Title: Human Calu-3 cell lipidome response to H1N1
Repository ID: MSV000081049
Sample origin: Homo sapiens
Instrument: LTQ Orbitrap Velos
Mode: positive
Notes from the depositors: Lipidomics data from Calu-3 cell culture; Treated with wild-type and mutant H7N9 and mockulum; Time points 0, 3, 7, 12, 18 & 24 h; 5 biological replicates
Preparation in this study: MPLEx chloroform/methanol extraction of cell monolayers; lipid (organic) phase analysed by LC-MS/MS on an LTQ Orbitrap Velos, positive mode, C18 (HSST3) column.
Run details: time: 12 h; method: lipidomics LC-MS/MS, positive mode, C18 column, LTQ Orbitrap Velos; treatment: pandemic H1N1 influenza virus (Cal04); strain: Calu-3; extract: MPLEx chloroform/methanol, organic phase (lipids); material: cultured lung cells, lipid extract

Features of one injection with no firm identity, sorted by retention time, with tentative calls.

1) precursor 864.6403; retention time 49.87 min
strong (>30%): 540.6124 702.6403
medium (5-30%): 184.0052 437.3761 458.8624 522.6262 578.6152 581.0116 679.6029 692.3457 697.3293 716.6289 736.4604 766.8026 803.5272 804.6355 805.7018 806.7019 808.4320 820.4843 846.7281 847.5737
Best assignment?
Best ion formula, uncertain: C46H90NO13+. This scan alone may not settle the call.

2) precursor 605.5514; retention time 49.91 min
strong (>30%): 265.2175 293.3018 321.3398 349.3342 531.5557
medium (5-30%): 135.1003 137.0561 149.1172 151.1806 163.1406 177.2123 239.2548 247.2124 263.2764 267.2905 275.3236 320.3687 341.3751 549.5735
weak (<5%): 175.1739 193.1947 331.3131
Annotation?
Best ion formula, uncertain: C39H73O4+.

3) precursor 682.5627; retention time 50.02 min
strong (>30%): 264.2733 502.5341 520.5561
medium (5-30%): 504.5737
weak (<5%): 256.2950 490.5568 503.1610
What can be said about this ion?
Likely inorganic or metal-containing ion. Confidence 0.80.

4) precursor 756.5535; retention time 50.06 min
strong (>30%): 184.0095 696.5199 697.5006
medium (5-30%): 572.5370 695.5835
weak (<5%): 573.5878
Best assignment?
Best ion formula, uncertain: C42H79NO8P+. This scan alone may not settle the call.

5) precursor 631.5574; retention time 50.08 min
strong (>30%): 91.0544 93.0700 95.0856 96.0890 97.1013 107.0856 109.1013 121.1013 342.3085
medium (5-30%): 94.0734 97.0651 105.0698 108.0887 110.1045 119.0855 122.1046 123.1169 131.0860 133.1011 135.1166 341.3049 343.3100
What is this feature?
Ranked ion formulas (unconfirmed): C43H71N2O+, score 0.74. Top candidate: [M+H]+ of C43H70N2O. Assuming C43H71N2O+: assigned ions: 343.3100 C23H39N2+, 135.1166 C10H15+, 133.1011 C10H13+, 131.0860 C10H11+, 123.1169 C9H15+, 121.1013 C9H13+, 119.0855 C9H11+, 109.1013 C8H13+, 107.0856 C8H11+, 105.0698 C8H9+, 97.1013 C7H13+, 97.0651 C6H9O+, 95.0856 C7H11+, 93.0700 C7H9+, 91.0544 C7H7+.

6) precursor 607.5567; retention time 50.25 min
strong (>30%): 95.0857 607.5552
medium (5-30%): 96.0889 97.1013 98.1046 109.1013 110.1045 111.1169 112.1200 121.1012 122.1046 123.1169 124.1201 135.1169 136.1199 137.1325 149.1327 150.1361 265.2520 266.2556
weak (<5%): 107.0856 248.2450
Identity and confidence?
By mass alone: 149.1327 C11H17+, 137.1325 C10H17+, 135.1169 C10H15+, 123.1169 C9H15+, 121.1012 C9H13+, 111.1169 C8H15+, 109.1013 C8H13+, 107.0856 C8H11+, 97.1013 C7H13+, 95.0857 C7H11+.

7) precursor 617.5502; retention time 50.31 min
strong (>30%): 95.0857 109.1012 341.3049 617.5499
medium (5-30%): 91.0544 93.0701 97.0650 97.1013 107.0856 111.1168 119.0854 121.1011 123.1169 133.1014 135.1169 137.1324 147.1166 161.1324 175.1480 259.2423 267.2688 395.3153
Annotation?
Best ion formula, uncertain: C40H73O4+.
Peak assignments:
91.0544: C7H7+
93.0701: C7H9+
95.0857: C7H11+
97.0650: C6H9O+
97.1013: C7H13+
107.0856: C8H11+
109.1012: C8H13+
111.1168: C8H15+
119.0854: C9H11+
121.1011: C9H13+
123.1169: C9H15+
133.1014: C10H13+
135.1169: C10H15+
137.1324: C10H17+
147.1166: C11H15+
161.1324: C12H17+
175.1480: C13H19+
259.2423: C19H31+
267.2688: C18H35O+
341.3049: C21H41O3+
395.3153: C24H43O4+
617.5499: precursor

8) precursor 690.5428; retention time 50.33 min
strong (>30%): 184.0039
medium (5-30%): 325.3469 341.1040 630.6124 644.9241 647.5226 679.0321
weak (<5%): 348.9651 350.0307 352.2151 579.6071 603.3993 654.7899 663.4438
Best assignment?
Best ion formula, uncertain: C38H77NO7P+.

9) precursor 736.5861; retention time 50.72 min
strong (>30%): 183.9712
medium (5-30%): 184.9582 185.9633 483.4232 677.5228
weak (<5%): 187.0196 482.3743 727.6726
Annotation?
Best ion formula, uncertain: C40H83NO8P+. This scan alone may not settle the call. Much of the strong signal is not assigned to this ion.

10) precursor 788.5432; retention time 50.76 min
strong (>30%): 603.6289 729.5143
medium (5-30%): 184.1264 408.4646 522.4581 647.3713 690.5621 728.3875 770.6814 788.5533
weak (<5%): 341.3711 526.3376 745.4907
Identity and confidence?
Best ion formula, uncertain: C42H79NO10P+. Much of the strong signal is not assigned to this ion.

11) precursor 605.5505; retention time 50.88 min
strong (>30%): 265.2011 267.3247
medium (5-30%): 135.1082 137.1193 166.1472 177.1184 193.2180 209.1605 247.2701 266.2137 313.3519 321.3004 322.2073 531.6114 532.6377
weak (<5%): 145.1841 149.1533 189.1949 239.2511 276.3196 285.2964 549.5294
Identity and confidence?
Ion formula C39H73O4+; adduct and structure open. This scan alone may not settle the call.

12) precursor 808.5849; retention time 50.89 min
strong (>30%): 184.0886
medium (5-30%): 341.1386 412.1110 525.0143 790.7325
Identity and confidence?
C46H83NO8P+; most likely C46H82NO8P as [M+H]+. No structure assigned. Likely class: Glycerophospholipids. Confidence 0.79.
Peak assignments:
341.1386: C20H21O5+

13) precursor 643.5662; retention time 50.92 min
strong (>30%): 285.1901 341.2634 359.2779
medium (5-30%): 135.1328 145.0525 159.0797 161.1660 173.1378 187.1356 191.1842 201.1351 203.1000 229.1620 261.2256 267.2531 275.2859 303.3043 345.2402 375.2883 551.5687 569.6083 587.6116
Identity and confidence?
Best ion formula, uncertain: C42H75O4+. This scan alone may not settle the call.

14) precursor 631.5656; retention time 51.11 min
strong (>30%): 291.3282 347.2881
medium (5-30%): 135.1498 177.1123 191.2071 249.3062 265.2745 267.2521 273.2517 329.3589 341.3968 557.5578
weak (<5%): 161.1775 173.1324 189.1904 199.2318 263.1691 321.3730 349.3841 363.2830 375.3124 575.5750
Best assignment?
Best ion formula, uncertain: C41H75O4+.

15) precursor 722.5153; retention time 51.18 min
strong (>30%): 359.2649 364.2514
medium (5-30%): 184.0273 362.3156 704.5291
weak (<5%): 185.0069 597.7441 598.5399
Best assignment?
Best ion formula, uncertain: C41H73NO7P+. Likely class: Glycerophospholipids. This scan alone may not settle the call. Confidence 0.88.

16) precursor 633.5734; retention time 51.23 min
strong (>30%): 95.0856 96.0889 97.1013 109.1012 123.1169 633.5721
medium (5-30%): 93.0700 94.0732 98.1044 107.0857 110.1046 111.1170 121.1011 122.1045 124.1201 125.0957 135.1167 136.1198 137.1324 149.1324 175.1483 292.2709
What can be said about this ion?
By mass alone: 149.1324 C11H17+, 137.1324 C10H17+, 135.1167 C10H15+, 123.1169 C9H15+, 121.1011 C9H13+, 111.1170 C8H15+, 109.1012 C8H13+, 107.0857 C8H11+, 97.1013 C7H13+, 95.0856 C7H11+, 93.0700 C7H9+.

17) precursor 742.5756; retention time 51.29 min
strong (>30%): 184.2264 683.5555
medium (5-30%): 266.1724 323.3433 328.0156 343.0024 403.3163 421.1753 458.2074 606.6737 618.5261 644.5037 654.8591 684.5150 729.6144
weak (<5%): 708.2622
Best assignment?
Best ion formula, uncertain: C42H81NO7P+. This scan alone may not settle the call.

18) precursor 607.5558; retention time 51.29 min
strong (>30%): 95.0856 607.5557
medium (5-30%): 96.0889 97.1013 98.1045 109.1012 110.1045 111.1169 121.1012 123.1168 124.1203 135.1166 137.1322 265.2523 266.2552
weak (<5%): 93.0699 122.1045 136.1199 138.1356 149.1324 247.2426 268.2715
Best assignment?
By mass alone: 149.1324 C11H17+, 137.1322 C10H17+, 135.1166 C10H15+, 123.1168 C9H15+, 121.1012 C9H13+, 111.1169 C8H15+, 109.1012 C8H13+, 97.1013 C7H13+, 95.0856 C7H11+, 93.0699 C7H9+.

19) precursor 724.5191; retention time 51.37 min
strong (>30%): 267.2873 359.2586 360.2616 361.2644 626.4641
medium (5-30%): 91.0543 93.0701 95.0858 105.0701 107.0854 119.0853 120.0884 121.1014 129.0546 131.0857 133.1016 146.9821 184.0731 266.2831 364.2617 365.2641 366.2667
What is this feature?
Best ion formula, uncertain: C41H73NO7P+. The selected precursor is its M+2 isotope peak. Confidence 0.79.

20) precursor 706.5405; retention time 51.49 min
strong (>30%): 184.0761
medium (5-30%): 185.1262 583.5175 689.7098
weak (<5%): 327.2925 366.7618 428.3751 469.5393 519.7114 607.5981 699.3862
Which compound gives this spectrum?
Probably PC 30:0, C38H76NO8P, as [M+H]+. Confidence 0.76.
Peak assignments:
184.0761: C12H10NO+

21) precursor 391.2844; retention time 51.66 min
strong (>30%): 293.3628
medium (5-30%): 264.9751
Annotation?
Best ion formula, uncertain: C24H39O4+. This scan alone may not settle the call.

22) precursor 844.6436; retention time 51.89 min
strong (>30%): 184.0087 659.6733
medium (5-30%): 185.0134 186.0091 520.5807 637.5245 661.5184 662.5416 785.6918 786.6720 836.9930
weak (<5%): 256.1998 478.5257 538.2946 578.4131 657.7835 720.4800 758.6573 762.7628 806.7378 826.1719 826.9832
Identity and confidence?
Best ion formula, uncertain: C47H91NO9P+. This scan alone may not settle the call.
